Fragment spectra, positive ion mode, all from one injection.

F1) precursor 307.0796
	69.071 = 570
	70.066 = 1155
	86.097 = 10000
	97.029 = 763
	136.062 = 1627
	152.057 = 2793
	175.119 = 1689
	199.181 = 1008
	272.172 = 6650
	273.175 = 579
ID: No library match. Formula: undetermined. Fragments with one fitting formula: 97.029 C5H5O2+, 86.097 C5H12N+, 70.066 C4H8N+, 69.071 C5H9+. Elutes at 7.6 min.

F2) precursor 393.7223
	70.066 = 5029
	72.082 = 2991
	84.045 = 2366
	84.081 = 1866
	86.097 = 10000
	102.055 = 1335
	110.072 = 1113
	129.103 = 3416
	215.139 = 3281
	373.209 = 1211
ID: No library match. Formula: undetermined. Fragments with one fitting formula: 110.072 C5H8N3+, 102.055 C4H8NO2+, 86.097 C5H12N+, 84.081 C5H10N+, 84.045 C4H6NO+, 72.082 C4H10N+, 70.066 C4H8N+. Elutes at 7.5 min.

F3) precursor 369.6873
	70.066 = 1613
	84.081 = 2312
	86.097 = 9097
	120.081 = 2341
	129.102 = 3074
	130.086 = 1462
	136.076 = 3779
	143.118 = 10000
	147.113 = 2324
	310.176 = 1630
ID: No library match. Formula: undetermined. Fragments with one fitting formula: 147.113 C6H15N2O2+, 120.081 C8H10N+, 86.097 C5H12N+, 84.081 C5H10N+, 70.066 C4H8N+. Elutes at 7.6 min.

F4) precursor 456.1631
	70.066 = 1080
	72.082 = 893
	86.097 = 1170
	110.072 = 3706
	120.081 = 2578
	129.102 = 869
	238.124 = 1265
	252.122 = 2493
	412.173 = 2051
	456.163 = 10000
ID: Best ion formula, uncertain: C20H22N7O6+. A better scan would help confirm this. Estimated probability 0.73. Elutes at 7.6 min.
Peak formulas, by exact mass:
70.066 C4H8N+
72.082 C4H10N+
86.097 C5H12N+
110.072 C5H8N3+
120.081 C8H10N+
129.102 C6H13N2O+
238.124 C16H16NO+
252.122 C9H14N7O2+
412.173 C19H22N7O4+
456.163 C20H22N7O6+ (precursor)

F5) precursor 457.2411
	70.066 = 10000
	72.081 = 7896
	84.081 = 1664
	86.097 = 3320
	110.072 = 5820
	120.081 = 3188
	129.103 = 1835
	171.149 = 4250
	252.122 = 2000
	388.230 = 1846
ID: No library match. Formula candidates: C19H33N6O7+ 0.17. Fragments with one fitting formula: 120.081 C8H10N+, 110.072 C5H8N3+, 86.097 C5H12N+, 84.081 C5H10N+, 72.081 C4H10N+, 70.066 C4H8N+. Elutes at 7.6 min.

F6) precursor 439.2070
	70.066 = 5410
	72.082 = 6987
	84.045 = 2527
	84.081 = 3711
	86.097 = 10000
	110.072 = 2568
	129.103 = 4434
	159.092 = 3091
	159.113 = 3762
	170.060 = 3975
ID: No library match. Formula candidates: C21H31N2O8+ 0.14. Fragments with one fitting formula: 159.092 C10H11N2+, 110.072 C5H8N3+, 86.097 C5H12N+, 84.081 C5H10N+, 84.045 C4H6NO+, 72.082 C4H10N+, 70.066 C4H8N+. Elutes at 7.5 min.

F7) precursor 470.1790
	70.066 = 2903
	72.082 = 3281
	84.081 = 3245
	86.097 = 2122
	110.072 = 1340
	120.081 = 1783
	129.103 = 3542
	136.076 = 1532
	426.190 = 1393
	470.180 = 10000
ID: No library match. Formula candidates: C20H28N3O10+ 0.19. Precursor loses CO2 to 426.190. Fragments with one fitting formula: 120.081 C8H10N+, 110.072 C5H8N3+, 86.097 C5H12N+, 84.081 C5H10N+, 72.082 C4H10N+, 70.066 C4H8N+. Elutes at 7.5 min.

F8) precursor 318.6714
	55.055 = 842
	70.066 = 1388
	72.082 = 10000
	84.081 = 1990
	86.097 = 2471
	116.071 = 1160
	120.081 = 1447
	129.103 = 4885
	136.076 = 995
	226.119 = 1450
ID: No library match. Formula: undetermined. Fragments with one fitting formula: 116.071 C5H10NO2+, 86.097 C5H12N+, 84.081 C5H10N+, 72.082 C4H10N+, 70.066 C4H8N+, 55.055 C4H7+. Elutes at 7.6 min.

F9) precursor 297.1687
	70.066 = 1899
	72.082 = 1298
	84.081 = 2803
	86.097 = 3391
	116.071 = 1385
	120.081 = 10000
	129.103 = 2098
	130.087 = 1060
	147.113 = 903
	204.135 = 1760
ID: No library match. Formula: undetermined. Fragments with one fitting formula: 147.113 C6H15N2O2+, 120.081 C8H10N+, 116.071 C5H10NO2+, 86.097 C5H12N+, 84.081 C5H10N+, 72.082 C4H10N+, 70.066 C4H8N+. Elutes at 7.5 min.

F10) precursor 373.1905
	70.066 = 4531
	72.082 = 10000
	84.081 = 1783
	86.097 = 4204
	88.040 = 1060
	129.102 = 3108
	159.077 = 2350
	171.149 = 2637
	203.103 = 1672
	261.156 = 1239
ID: Best ion formula, uncertain: C16H29N4O4S+. Estimated probability 0.59. Elutes at 7.6 min.
Peak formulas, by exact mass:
70.066 C4H8N+
72.082 C4H10N+
84.081 C5H10N+
86.097 C5H12N+
88.040 C3H6NO2+
129.102 C6H13N2O+
159.077 C6H11N2O3+
171.149 C9H19N2O+
203.103 C8H15N2O4+
261.156 C10H21N4O4+

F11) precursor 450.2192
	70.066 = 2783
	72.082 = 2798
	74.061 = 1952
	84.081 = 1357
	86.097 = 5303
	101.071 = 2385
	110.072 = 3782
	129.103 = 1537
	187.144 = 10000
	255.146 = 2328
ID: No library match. Formula candidates: C17H32N5O9+ 0.08. Fragments with one fitting formula: 110.072 C5H8N3+, 101.071 C4H9N2O+, 86.097 C5H12N+, 84.081 C5H10N+, 74.061 C3H8NO+, 72.082 C4H10N+, 70.066 C4H8N+. Elutes at 7.5 min.

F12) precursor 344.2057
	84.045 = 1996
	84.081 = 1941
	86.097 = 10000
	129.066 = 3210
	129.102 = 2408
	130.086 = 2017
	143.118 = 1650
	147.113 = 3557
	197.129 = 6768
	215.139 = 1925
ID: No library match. Formula: undetermined. Fragments with one fitting formula: 147.113 C6H15N2O2+, 129.066 C5H9N2O2+, 86.097 C5H12N+, 84.081 C5H10N+, 84.045 C4H6NO+. Elutes at 7.6 min.

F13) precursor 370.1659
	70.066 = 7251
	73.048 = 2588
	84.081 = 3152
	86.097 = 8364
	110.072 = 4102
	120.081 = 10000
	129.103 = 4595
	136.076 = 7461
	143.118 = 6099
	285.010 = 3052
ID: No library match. Formula: undetermined. Fragments with one fitting formula: 120.081 C8H10N+, 110.072 C5H8N3+, 86.097 C5H12N+, 84.081 C5H10N+, 70.066 C4H8N+. Elutes at 7.6 min.

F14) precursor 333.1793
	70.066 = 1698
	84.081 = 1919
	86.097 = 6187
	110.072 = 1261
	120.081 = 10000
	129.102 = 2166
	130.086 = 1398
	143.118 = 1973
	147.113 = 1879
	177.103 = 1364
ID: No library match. Formula: undetermined. Fragments with one fitting formula: 147.113 C6H15N2O2+, 120.081 C8H10N+, 110.072 C5H8N3+, 86.097 C5H12N+, 84.081 C5H10N+, 70.066 C4H8N+. Elutes at 7.6 min.

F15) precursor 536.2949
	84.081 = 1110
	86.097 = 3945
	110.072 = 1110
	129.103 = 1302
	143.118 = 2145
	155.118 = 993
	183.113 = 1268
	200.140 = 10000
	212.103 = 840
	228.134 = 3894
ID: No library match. Formula candidates: C31H42N3O3S+ 0.16. Fragments with one fitting formula: 110.072 C5H8N3+, 86.097 C5H12N+, 84.081 C5H10N+. Elutes at 7.6 min.

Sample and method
Organism or sample type: Mus musculus
Acquired on: Q-Exactive
Study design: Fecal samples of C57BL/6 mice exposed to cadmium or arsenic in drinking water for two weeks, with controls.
Method: nanoLC Q-Exactive positive DDA
Time: 2 weeks exposure
Material: feces
Strain: C57BL/6
Medium: drinking water
Project: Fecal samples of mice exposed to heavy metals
